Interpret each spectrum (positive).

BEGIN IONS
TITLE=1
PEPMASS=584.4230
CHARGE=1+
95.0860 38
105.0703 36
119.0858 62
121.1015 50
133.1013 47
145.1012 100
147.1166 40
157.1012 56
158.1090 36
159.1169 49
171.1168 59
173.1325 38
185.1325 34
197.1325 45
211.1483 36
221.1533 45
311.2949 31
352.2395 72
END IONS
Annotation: Fragments with one fitting formula: 173.1325 C13H17+, 171.1168 C13H15+, 159.1169 C12H15+, 157.1012 C12H13+, 147.1166 C11H15+, 145.1012 C11H13+, 133.1013 C10H13+, 121.1015 C9H13+, 119.0858 C9H11+, 105.0703 C8H9+, 95.0860 C7H11+. Candidate ion formulas, none certain: C36H59NO3P+, score 0.11. Retention time: 24.1 min.

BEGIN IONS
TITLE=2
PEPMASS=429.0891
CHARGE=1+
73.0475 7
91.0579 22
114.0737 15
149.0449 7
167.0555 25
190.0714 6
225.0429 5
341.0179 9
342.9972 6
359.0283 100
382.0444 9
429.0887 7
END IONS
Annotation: Reads as siloxane background ion. Retention time: 24.1 min.

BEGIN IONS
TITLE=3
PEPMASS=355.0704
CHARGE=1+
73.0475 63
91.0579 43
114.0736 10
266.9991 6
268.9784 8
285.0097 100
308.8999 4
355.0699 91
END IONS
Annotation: Reads as siloxane background ion. Retention time: 24.2 min.

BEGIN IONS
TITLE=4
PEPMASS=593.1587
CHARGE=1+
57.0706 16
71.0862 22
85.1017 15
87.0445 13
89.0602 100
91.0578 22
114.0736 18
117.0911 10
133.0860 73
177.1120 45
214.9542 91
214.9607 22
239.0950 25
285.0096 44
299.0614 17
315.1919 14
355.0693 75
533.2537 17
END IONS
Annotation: Fragments with one fitting formula: 117.0911 C6H13O2+, 89.0602 C4H9O2+, 87.0445 C4H7O2+, 85.1017 C6H13+, 71.0862 C5H11+, 57.0706 C4H9+. Commonly read as 89.0602 (polyethylene glycol unit), though other structures fit. Retention time: 24.2 min.

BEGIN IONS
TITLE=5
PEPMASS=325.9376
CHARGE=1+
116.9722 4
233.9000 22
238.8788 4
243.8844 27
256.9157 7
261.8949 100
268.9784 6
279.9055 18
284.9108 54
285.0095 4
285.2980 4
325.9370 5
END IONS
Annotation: Reads as inorganic or metal-containing ion. Retention time: 24.3 min.

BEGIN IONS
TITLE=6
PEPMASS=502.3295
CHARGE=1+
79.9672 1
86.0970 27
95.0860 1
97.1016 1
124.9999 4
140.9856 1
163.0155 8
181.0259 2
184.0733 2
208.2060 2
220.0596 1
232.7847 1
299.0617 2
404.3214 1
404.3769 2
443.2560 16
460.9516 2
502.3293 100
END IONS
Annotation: Ion formula probably C26H49NO6P+. Likely class: Glycerophospholipids. Retention time: 24.3 min.
Assigned peaks: 86.0970: C5H12N+ | 95.0860: C7H11+ | 97.1016: C7H13+ | 124.9999: C2H6O4P+ | 163.0155: C5H8O4P+ | 181.0259: C5H10O5P+ | 184.0733: C5H15NO4P+ | 208.2060: C14H26N+ | 443.2560: C23H40O6P+ loss of C3H9N | 502.3293: C26H49NO6P+ (precursor)

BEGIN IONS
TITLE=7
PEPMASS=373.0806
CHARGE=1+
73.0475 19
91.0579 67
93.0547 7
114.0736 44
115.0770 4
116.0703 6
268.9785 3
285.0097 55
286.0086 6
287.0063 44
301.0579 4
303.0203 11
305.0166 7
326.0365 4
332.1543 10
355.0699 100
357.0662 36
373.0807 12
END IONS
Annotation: Reads as siloxane background ion. Retention time: 24.3 min.

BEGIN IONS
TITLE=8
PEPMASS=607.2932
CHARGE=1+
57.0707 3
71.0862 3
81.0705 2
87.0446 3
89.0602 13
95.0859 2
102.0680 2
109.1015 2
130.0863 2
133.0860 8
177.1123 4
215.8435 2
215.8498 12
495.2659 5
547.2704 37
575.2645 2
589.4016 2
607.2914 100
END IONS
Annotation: Neutral losses: C2H4O2 to 547.2704. Fragments with one fitting formula: 95.0859 C7H11+, 89.0602 C4H9O2+, 87.0446 C4H7O2+, 71.0862 C5H11+, 57.0707 C4H9+. Commonly read as 89.0602 (polyethylene glycol unit), though other structures fit. Retention time: 24.3 min.

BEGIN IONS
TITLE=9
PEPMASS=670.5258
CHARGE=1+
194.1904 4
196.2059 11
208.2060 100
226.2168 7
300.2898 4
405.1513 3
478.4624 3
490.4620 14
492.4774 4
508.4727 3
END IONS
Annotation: A weak lead: HexCer 32:2;O2, C38H71NO8, [M+H]+. Retention time: 24.4 min.
Assigned peaks: 196.2059: C13H26N+ | 208.2060: C14H26N+ | 226.2168: C14H28NO+ | 300.2898: C18H38NO2+ | 490.4620: C32H60NO2+ | 492.4774: C32H62NO2+

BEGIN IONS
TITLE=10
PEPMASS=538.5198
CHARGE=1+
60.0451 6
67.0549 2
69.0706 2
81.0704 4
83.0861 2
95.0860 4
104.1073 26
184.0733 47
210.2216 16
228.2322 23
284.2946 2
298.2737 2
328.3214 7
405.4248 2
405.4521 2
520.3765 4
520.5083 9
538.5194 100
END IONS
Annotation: Neutral losses: H2O to 520.5083. Fragments with one fitting formula: 104.1073 C5H14NO+, 95.0860 C7H11+, 81.0704 C6H9+, 60.0451 C2H6NO+. Commonly read as 104.1073 (choline), though other structures fit. Retention time: 24.4 min.

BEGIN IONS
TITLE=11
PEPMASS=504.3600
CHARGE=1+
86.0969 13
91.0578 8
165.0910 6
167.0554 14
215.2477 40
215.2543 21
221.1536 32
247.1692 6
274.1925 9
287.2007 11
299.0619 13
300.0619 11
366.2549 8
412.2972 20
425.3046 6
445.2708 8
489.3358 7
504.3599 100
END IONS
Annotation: Fragments with one fitting formula: 86.0969 C5H12N+. Commonly read as 86.0969 (leucine or isoleucine immonium), though other structures fit. Retention time: 24.4 min.

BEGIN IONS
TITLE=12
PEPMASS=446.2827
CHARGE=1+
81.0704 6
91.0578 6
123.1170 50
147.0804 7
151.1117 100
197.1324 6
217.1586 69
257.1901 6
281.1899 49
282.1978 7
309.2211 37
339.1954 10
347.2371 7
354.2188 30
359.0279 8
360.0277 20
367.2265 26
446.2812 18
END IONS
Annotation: Ion formula probably C27H41ClNO2+. The call may need more than this one scan. Retention time: 24.5 min.
Assigned peaks: 81.0704: C6H9+ | 123.1170: C9H15+ | 147.0804: C10H11O+ | 151.1117: C10H15O+ | 197.1324: C15H17+ | 217.1586: C15H21O+ | 257.1901: C18H25O+ | 281.1899: C20H25O+ | 282.1978: C17H29ClN+ | 309.2211: C22H29O+ | 354.2188: C20H33ClNO2+ loss of C7H8 | 367.2265: C21H34ClNO2+• | 446.2812: C27H41ClNO2+ (precursor)
Candidates for C27H41ClNO2 [M]+, with the chance of each: Strepthonium A, CC(C)(C)CC(C)(C)c1ccc(OCCOCC[N+](C)(C)Cc2ccccc2)c(Cl)c1 28% | something else 72%

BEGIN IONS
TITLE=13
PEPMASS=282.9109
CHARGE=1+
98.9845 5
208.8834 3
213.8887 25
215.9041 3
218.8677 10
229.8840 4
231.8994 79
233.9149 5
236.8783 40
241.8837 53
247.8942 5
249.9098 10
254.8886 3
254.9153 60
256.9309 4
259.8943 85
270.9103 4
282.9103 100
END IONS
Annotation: Reads as inorganic or metal-containing ion. Retention time: 24.5 min.

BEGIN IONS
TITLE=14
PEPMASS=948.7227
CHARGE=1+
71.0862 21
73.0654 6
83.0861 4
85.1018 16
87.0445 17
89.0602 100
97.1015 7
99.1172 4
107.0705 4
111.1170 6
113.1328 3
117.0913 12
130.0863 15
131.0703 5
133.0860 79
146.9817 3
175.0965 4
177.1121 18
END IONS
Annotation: Likely formula C48H98O16 ([M+NH4]+, ion C48H102NO16+). Retention time: 24.5 min.
Assigned peaks: 71.0862: C5H11+ | 73.0654: C4H9O+ | 85.1018: C6H13+ | 87.0445: C4H7O2+ | 89.0602: C4H9O2+ | 97.1015: C7H13+ | 99.1172: C7H15+ | 111.1170: C8H15+ | 117.0913: C6H13O2+ | 131.0703: C6H11O3+ | 133.0860: C6H13O3+ | 177.1121: C8H17O4+
Candidates for C48H98O16 [M+NH4]+, with the chance of each: CCCCCCCCCCCCCCCCCCOCCOCCOCCOCCOCCOCCOCCOCCOCCOCCOCCOCCOCCOCCOCCO 48% | something else 52%

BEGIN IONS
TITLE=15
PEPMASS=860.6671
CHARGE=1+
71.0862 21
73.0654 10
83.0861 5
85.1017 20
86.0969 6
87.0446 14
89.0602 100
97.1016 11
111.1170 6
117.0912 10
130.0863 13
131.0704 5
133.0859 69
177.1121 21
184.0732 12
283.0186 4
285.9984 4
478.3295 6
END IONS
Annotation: Tentatively CCCCCCCCCCCCCCCCCCOCCOCCOCCOCCOCCOCCOCCOCCOCCOCCOCCOCCOCCO or a related isomer (C44H90O14, [M+NH4]+). Likely class: Organooxygen compounds. Retention time: 24.6 min.
Assigned peaks: 71.0862: C5H11+ | 73.0654: C4H9O+ | 83.0861: C6H11+ | 85.1017: C6H13+ | 87.0446: C4H7O2+ | 89.0602: C4H9O2+ | 97.1016: C7H13+ | 111.1170: C8H15+ | 117.0912: C6H13O2+ | 131.0704: C6H11O3+ | 133.0859: C6H13O3+ | 177.1121: C8H17O4+ | 184.0732: C9H12O4+•
Candidates for C44H90O14 [M+NH4]+, with the chance of each: CCCCCCCCCCCCCCCCCCOCCOCCOCCOCCOCCOCCOCCOCCOCCOCCOCCOCCOCCO 57% | something else 43%

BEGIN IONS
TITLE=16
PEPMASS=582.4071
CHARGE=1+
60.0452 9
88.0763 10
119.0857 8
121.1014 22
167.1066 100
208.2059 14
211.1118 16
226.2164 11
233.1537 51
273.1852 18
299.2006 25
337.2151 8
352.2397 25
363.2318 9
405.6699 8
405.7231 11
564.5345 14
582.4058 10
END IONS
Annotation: Fragments with one fitting formula: 121.1014 C9H13+, 119.0857 C9H11+, 88.0763 C4H10NO+, 60.0452 C2H6NO+. Retention time: 24.6 min.

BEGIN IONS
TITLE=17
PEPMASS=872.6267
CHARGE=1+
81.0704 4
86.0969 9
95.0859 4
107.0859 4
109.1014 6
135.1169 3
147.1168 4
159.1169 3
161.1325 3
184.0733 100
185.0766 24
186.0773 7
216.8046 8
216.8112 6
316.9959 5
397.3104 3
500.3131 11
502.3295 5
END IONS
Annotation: Fragments with one fitting formula: 109.1014 C8H13+, 86.0969 C5H12N+. Retention time: 24.6 min.

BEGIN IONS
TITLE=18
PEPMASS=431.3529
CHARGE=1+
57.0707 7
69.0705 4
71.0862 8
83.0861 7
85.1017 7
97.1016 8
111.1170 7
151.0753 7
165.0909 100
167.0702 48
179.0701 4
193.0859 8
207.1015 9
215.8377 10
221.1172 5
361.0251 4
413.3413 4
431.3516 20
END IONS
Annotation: Ion formula probably C28H47O3+. A better scan would help confirm this. Retention time: 24.6 min.
Assigned peaks: 57.0707: C4H9+ | 69.0705: C5H9+ | 71.0862: C5H11+ | 83.0861: C6H11+ | 85.1017: C6H13+ | 97.1016: C7H13+ | 111.1170: C8H15+ | 151.0753: C9H11O2+ | 165.0909: C10H13O2+ | 167.0702: C9H11O3+ | 193.0859: C11H13O3+ | 207.1015: C12H15O3+ | 221.1172: C13H17O3+ | 431.3516: C28H47O3+ (precursor)

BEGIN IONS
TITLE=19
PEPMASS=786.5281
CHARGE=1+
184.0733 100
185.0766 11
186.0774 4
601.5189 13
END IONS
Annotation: Ion formula probably C42H77NO10P+. Likely class: Glycerophospholipids. Retention time: 24.7 min.
Assigned peaks: 184.0733: C5H15NO4P+ | 601.5189: C39H69O4+

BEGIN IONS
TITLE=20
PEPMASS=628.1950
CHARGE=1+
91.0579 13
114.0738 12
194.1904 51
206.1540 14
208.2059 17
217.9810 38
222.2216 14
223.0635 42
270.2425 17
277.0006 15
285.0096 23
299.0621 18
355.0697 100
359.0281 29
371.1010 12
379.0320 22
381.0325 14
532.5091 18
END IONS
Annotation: Unknown. Retention time: 24.7 min.

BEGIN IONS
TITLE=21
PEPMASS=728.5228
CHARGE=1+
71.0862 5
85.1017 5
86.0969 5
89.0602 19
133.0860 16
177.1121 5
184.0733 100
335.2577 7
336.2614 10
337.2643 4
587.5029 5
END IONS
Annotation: Ion formula probably C40H75NO8P+. Likely class: Glycerophospholipids. Retention time: 24.7 min.
Assigned peaks: 71.0862: C5H11+ | 85.1017: C6H13+ | 86.0969: C5H12N+ | 184.0733: C5H15NO4P+ | 335.2577: C21H35O3+ | 587.5029: C38H67O4+

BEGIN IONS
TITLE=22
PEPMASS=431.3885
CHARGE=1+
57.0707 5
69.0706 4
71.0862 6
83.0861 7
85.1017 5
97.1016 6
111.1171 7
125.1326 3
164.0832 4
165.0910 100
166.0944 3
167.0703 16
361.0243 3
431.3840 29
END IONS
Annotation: [M+H]+ of C29H50O2; probably alpha-Tocopherol, Cc1c(C)c2c(c(C)c1O)CCC(C)(CCCC(C)CCCC(C)CCCC(C)C)O2 or a near isomer. Likely class: Prenol lipids. Retention time: 24.7 min.
Assigned peaks: 57.0707: C4H9+ | 69.0706: C5H9+ | 71.0862: C5H11+ | 83.0861: C6H11+ | 85.1017: C6H13+ | 97.1016: C7H13+ | 111.1171: C8H15+ | 165.0910: C10H13O2+ | 431.3840: C29H51O2+ (precursor)
Candidates for C29H50O2 [M+H]+, with the chance of each: alpha-Tocopherol, Cc1c(C)c2c(c(C)c1O)CCC(C)(CCCC(C)CCCC(C)CCCC(C)C)O2 12% | something else 88%

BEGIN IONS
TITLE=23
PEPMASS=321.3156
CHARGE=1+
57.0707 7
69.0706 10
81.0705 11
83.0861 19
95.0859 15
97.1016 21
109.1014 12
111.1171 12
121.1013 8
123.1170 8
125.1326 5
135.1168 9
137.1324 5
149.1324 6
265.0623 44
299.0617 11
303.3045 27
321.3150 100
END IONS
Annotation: Composition C22H41O+; not identified further. Retention time: 24.8 min.
Assigned peaks: 57.0707: C4H9+ | 69.0706: C5H9+ | 81.0705: C6H9+ | 83.0861: C6H11+ | 95.0859: C7H11+ | 97.1016: C7H13+ | 109.1014: C8H13+ | 111.1171: C8H15+ | 121.1013: C9H13+ | 123.1170: C9H15+ | 125.1326: C9H17+ | 135.1168: C10H15+ | 137.1324: C10H17+ | 149.1324: C11H17+ | 303.3045: C22H39+ loss of H2O | 321.3150: C22H41O+ (precursor)

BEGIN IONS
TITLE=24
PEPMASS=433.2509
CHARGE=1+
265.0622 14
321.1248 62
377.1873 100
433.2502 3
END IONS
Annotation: Likely formula C25H37O4P ([M+H]+, ion C25H38O4P+). Retention time: 24.8 min.
Assigned peaks: 265.0622: C13H14O4P+ | 321.1248: C17H22O4P+ | 377.1873: C21H30O4P+ loss of C4H8 | 433.2502: C25H38O4P+ (precursor)

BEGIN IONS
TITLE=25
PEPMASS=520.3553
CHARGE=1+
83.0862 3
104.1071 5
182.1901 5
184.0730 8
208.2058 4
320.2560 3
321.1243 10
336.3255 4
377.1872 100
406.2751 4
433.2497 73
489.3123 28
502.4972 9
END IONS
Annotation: Neutral losses: CH5N to 489.3123. Fragments with one fitting formula: 104.1071 C5H14NO+. Retention time: 24.8 min.

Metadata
Source: Euploea core
MS platform: Q Exactive
Study design: Untargeted metabolomics of a gut segment (midgut, MG1) from the butterfly Euploea core.
Data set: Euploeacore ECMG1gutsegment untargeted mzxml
Tags: euploea core
